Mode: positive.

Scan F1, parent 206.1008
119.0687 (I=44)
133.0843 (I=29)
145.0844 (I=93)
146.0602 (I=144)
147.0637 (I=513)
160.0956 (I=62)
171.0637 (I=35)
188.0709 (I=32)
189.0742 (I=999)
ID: Probably not a sample metabolite as such: magnesium adduct ion, MgC8H17NO2Na+. (p = 0.74). tR 1.4 min.

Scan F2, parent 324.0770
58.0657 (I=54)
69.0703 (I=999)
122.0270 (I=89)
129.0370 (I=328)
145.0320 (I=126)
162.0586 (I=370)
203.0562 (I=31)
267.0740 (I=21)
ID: By mass alone: 69.0703 C5H9+, 58.0657 C3H8N+. No confident formula. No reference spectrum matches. tR 6.1 min.

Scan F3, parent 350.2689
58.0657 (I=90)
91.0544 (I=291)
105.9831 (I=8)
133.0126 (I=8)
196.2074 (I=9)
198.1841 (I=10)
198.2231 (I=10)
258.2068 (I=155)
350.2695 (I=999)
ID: Likely formula C21H36NO3 ([M]+, ion C21H36NO3+). (p = 0.83). tR 6.0 min.
Possible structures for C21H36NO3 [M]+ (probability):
- C[N+](C)(CCCCCCCCCCC(O)C(=O)O)Cc1ccccc1 (in silico) (0.22)
- not listed (0.78)
Peaks:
- 58.0657 C3H8N+
- 91.0544 C7H7+
- 258.2068 C14H28NO3+ loss of C7H8
- 350.2695 C21H36NO3+ precursor

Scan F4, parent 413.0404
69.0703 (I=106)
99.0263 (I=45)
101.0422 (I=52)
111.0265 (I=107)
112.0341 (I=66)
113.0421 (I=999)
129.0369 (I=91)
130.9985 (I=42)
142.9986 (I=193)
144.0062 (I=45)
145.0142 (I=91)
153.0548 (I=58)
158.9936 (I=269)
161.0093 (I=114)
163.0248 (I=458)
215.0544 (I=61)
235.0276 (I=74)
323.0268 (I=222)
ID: By mass alone: 153.0548 C8H9O3+, 69.0703 C5H9+. No confident formula. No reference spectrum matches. tR 6.5 min.

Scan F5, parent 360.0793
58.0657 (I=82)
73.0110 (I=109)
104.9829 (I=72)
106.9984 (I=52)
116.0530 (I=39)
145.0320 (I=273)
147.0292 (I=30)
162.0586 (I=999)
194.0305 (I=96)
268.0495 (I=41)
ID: By mass alone: 58.0657 C3H8N+. No confident formula. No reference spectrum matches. tR 6.1 min.

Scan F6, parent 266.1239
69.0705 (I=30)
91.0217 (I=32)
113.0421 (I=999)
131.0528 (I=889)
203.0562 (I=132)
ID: Ranked ion formulas (unconfirmed): C11H24NO2S2+ 0.12. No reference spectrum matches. tR 5.1 min.

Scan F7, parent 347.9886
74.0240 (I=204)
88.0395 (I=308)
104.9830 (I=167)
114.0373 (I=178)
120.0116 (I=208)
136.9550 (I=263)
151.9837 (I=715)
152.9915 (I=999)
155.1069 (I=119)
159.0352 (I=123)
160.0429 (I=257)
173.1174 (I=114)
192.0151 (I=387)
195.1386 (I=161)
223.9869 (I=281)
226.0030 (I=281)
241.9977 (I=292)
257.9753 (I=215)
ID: By mass alone: 88.0395 C3H6NO2+, 74.0240 C2H4NO2+. No confident formula. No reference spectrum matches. tR 4.2 min.

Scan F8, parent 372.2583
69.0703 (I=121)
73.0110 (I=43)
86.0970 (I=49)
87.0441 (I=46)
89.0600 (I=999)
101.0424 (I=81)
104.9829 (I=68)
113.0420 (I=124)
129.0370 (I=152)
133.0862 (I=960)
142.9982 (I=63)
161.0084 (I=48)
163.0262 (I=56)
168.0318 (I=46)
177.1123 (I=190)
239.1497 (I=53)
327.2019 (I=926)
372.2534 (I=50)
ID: Likely formula C16H34O8 ([M+NH4]+, ion C16H38NO8+). (p = 0.84). tR 3.6 min.
Possible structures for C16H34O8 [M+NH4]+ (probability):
- CCOCCOCCOCCOCCOCCOCCOCCO (0.30)
- CCC(O)COCCOCCOCCOCCOCCOCCO (0.05)
- not listed (0.65)
Peaks:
- 69.0703 C5H9+
- 87.0441 C4H7O2+
- 89.0600 C4H9O2+
- 104.9829 C2HO5+
- 133.0862 C6H13O3+
- 177.1123 C8H17O4+ loss of C8H21NO4
- 239.1497 C10H23O6+ loss of C6H15NO2
- 327.2019 C14H31O8+ loss of C2H7N

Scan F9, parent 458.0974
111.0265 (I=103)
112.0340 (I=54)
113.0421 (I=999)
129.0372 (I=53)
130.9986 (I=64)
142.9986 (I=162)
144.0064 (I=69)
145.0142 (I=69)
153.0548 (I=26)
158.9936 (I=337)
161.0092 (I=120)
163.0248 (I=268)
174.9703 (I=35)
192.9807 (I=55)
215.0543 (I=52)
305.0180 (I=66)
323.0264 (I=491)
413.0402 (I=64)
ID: Ranked ion formulas (unconfirmed): C19H25ClN3O4S2+ 0.15. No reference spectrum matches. tR 6.5 min.

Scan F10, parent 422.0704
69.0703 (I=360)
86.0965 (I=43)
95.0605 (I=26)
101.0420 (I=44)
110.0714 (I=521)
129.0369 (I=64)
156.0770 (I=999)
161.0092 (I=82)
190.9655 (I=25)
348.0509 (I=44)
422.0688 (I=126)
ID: By mass alone: 156.0770 C6H10N3O2+, 110.0714 C5H8N3+, 69.0703 C5H9+. Possible markers: 110.0714 (histidine immonium). Ranked ion formulas (unconfirmed): C14H20N3O8S2+ 0.09. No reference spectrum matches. tR 5.2 min.

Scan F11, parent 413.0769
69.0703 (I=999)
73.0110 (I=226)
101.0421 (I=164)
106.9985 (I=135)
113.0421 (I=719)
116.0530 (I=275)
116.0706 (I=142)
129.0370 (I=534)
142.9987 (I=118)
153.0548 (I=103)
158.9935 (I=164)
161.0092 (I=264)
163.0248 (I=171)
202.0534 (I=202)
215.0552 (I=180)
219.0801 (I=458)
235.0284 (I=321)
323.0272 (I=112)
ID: By mass alone: 153.0548 C8H9O3+, 116.0706 C5H10NO2+, 69.0703 C5H9+. No confident formula. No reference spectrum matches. tR 6.6 min.

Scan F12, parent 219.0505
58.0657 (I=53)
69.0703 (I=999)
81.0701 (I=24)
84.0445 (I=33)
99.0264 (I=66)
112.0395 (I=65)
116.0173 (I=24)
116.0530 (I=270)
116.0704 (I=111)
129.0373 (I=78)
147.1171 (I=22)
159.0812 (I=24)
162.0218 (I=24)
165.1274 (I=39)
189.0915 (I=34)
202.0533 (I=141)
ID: By mass alone: 112.0395 C5H6NO2+. No confident formula. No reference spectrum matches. tR 5.4 min.

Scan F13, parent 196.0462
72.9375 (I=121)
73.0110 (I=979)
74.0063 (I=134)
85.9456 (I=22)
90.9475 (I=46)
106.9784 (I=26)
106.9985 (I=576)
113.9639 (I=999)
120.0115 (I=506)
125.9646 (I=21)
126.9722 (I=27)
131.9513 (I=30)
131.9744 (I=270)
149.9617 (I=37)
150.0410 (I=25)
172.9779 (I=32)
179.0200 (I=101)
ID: Ion formula probably C6H14NO2S2+. This spectrum alone may not be enough to confirm it. (p = 0.82). tR 1.7 min.
Possible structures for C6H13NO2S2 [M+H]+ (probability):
- CCCSSCC(N)C(=O)O (0.33)
- 2-amino-3-(propan-2-yldisulfanyl)propanoic acid, CC(C)SSCC(N)C(=O)O (0.04)
- not listed (0.63)
Peaks:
- 73.0110 C3H5S+ loss of C3H9NO2S
- 74.0063 C2H4NS+ loss of C4H10O2S
- 106.9985 C3H7S2+ loss of C3H7NO2
- 120.0115 C3H6NO2S+ loss of C3H8S
- 179.0200 C6H11O2S2+ loss of NH3

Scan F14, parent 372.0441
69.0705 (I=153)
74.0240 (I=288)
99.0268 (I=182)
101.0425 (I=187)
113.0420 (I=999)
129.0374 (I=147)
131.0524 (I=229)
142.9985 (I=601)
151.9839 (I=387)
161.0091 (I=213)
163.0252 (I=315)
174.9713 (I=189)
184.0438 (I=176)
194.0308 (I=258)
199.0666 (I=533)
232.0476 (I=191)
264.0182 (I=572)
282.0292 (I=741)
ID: By mass alone: 142.9985 C5H3O5+, 74.0240 C2H4NO2+, 69.0705 C5H9+. No confident formula. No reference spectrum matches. tR 2.4 min.

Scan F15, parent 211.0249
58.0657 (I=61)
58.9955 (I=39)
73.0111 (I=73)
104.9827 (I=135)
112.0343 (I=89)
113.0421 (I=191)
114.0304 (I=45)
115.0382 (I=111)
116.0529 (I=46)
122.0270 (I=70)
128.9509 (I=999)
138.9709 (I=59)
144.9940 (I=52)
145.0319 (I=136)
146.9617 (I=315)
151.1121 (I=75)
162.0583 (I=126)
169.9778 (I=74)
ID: No confident formula. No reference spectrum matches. tR 5.5 min.

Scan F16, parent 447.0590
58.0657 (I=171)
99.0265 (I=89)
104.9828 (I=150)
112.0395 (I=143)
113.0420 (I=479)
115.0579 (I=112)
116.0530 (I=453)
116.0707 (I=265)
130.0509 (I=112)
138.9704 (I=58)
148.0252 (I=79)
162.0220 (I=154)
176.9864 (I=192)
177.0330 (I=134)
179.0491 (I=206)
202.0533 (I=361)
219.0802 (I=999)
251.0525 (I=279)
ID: By mass alone: 116.0707 C5H10NO2+, 112.0395 C5H6NO2+, 58.0657 C3H8N+. No confident formula. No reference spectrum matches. tR 6.6 min.

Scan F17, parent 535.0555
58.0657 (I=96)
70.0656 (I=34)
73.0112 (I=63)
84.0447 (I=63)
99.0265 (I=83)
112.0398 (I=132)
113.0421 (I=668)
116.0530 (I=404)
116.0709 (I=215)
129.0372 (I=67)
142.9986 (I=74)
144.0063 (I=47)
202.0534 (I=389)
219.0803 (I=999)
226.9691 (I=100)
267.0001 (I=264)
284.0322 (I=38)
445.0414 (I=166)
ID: By mass alone: 116.0709 C5H10NO2+, 112.0398 C5H6NO2+, 84.0447 C4H6NO+, 58.0657 C3H8N+. No confident formula. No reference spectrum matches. tR 6.5 min.

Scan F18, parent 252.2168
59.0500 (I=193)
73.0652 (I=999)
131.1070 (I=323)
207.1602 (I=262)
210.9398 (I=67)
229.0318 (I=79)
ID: Likely formula C12H26O4 ([M+NH4]+, ion C12H30NO4+). Class: Organooxygen compounds. (p = 0.77). tR 4.8 min.
Possible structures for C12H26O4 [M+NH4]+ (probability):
- 2-[2-(2-ethoxypropoxy)propoxy]-1-methoxypropane, CCOC(C)COC(C)COC(C)COC (0.35)
- 1-ethoxy-2-[2-(2-methoxypropoxy)propoxy]propane, CCOCC(C)OCC(C)OCC(C)OC (0.24)
- not listed (0.41)
Peaks:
- 59.0500 C3H7O+ loss of C9H23NO3
- 73.0652 C4H9O+ loss of C8H21NO3
- 131.1070 C7H15O2+ loss of C5H15NO2
- 207.1602 C10H23O4+ loss of C2H7N

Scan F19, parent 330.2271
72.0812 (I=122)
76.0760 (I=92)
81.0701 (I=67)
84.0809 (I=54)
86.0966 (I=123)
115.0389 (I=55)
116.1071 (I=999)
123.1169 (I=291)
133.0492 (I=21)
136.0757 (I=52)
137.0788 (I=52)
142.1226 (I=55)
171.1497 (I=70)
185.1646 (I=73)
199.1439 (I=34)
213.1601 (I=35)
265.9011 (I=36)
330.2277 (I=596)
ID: Likely formula C17H31NO5 ([M+H]+, ion C17H32NO5+). Class: Fatty Acyls. This scan alone may not settle the call. (p = 0.87). tR 3.3 min.
Possible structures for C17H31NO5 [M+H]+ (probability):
- COCCN1C(C)(C)CC(OC(=O)CCCC(=O)O)CC1(C)C (in silico) (0.07)
- COCCN1C(C)(C)CC(OC(=O)CCC(=O)OC)CC1(C)C (in silico) (0.05)
- not listed (0.88)
Peaks:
- 72.0812 C4H10N+
- 76.0760 C3H10NO+
- 81.0701 C6H9+
- 84.0809 C5H10N+
- 86.0966 C5H12N+
- 115.0389 C5H7O3+
- 116.1071 C6H14NO+
- 123.1169 C9H15+
- 136.0757 C8H10NO+ loss of C9H22O4
- 142.1226 C8H16NO+ loss of C9H16O4
- 330.2277 C17H32NO5+ precursor

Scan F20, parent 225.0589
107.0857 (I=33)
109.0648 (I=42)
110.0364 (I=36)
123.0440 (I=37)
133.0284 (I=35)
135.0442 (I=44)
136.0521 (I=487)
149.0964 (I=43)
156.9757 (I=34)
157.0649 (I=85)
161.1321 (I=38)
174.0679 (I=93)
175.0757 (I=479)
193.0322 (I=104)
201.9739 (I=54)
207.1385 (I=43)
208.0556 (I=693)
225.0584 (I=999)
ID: Neutral losses: CH4O to 193.0322. By mass alone: 149.0964 C10H13O+, 109.0648 C7H9O+. Ranked ion formulas (unconfirmed): C11H13O3S+ 0.29. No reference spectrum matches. tR 5.2 min.

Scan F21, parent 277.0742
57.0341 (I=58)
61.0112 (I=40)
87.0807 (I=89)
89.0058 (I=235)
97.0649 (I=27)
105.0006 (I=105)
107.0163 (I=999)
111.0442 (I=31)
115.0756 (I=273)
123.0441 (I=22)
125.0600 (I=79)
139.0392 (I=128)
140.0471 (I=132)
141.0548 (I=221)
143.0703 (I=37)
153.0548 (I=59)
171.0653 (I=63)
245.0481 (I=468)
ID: Neutral losses: CH4O to 245.0481. Ranked ion formulas (unconfirmed): C11H17O6S+ 0.87. The first would be C11H16O6S as [M+H]+. If C11H17O6S+: fragment formulas: 245.0481 C10H13O5S+, 171.0653 C8H11O4+, 153.0548 C8H9O3+, 141.0548 C7H9O3+, 139.0392 C7H7O3+, 125.0600 C7H9O2+, 115.0756 C6H11O2+, 107.0163 C3H7O2S+, 105.0006 C3H5O2S+, 89.0058 C3H5OS+, 87.0807 C5H11O+, 57.0341 C3H5O+. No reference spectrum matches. tR 5.2 min.

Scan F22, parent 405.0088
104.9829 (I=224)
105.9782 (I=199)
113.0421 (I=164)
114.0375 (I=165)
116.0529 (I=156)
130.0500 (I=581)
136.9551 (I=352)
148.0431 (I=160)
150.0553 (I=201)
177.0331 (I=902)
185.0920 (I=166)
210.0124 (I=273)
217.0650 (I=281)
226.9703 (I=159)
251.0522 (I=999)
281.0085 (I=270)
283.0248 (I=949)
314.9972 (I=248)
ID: By mass alone: 130.0500 C5H8NO3+. No confident formula. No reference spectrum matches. tR 5.3 min.

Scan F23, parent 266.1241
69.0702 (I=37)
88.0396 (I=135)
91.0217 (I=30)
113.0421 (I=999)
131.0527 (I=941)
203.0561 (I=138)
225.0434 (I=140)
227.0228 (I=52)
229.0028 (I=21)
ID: Ion formula probably C10H20NO7+. This scan alone may not settle the call. Much of the strong signal is not assigned to this ion. tR 5.6 min.

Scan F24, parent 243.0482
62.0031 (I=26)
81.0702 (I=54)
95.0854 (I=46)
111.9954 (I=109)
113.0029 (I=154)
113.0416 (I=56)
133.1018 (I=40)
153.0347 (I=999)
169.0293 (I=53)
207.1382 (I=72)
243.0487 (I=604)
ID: Ranked ion formulas (unconfirmed): C9H16NaO2S2+ 0.09. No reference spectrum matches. tR 5.3 min.

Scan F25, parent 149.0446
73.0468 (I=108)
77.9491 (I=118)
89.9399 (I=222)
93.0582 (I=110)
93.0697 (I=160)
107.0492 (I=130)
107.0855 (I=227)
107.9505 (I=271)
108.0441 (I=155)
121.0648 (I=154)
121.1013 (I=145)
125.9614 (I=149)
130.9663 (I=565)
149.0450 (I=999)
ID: No confident formula. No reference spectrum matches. tR 4.8 min.

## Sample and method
Mass spectrometer: Q Exactive
Sample: method: reverse phase C18, positive ESI, Q Exactive; extract: methanol-water 1:1; material: Onions
Data set: Burger ingredients common human diet
